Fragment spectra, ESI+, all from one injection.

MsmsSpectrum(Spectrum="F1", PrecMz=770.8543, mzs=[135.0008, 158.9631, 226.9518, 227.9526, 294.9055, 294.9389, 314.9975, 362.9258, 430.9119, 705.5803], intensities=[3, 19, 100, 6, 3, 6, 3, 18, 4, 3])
Probably not a sample metabolite as such: salt cluster ion, C11H7O18F6Na10+. A better scan would help confirm this. Confidence 0.88. Retention 11.2 min.

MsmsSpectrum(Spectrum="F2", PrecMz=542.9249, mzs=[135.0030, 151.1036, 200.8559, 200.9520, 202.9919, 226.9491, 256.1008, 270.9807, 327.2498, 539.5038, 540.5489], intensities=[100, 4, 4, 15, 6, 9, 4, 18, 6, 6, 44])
Reads as inorganic or metal-containing ion. A better scan would help confirm this. Confidence 0.75. Retention 11.2 min.

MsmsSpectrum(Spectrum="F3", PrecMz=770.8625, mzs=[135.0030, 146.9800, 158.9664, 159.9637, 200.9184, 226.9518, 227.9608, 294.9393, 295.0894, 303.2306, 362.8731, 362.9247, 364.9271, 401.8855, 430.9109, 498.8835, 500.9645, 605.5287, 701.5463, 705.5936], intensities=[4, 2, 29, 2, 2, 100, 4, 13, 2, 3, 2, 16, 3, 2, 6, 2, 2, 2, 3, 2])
Probably not a sample metabolite as such: salt cluster ion, C11H7O18F6Na10+. Confidence 0.90. Retention 11.2 min.

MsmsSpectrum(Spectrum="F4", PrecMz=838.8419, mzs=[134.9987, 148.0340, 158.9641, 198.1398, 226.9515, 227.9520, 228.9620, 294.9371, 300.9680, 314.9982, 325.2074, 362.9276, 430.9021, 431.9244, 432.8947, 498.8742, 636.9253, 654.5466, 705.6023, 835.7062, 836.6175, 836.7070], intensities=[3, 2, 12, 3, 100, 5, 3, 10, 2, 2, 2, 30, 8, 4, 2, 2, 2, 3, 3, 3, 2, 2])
Probably not a sample metabolite as such: salt cluster ion, C12H8O20F6Na11+. Confidence 0.89. Retention 11.3 min.

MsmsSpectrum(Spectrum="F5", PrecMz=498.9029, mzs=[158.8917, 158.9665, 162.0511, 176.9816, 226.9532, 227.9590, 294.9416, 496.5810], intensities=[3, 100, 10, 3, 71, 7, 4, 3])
Reads as inorganic or metal-containing ion. Confidence 0.80. Retention 11.3 min.

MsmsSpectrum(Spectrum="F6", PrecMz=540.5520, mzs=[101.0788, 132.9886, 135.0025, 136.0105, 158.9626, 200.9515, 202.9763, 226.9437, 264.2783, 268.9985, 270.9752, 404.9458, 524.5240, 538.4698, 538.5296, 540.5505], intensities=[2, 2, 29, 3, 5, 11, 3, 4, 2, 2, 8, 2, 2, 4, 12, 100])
Reads as inorganic or metal-containing ion. Confidence 0.80. Retention 11.4 min.

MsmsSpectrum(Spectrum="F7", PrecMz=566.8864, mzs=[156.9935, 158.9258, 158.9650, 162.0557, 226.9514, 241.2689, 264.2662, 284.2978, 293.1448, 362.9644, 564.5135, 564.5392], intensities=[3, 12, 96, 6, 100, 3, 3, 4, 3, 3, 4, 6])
Probably not a sample metabolite as such: salt cluster ion, C8O8F12Na5+. Confidence 0.86. Retention 11.4 min.

MsmsSpectrum(Spectrum="F8", PrecMz=670.6082, mzs=[311.2919, 312.2972, 670.6075], intensities=[1, 1, 100], annotation=["C20H39O2+", "", "C44H80NO3+ precursor"])
Best ion formula, uncertain: C44H80NO3+. A better scan would help confirm this. Confidence 0.76. Retention 11.5 min.

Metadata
Source given for the study: animalia
Mass spectrometer: maXis
Preparation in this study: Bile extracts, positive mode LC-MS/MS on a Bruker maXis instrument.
Method: positive mode LC-MS/MS, maXis
Material: bile
Study: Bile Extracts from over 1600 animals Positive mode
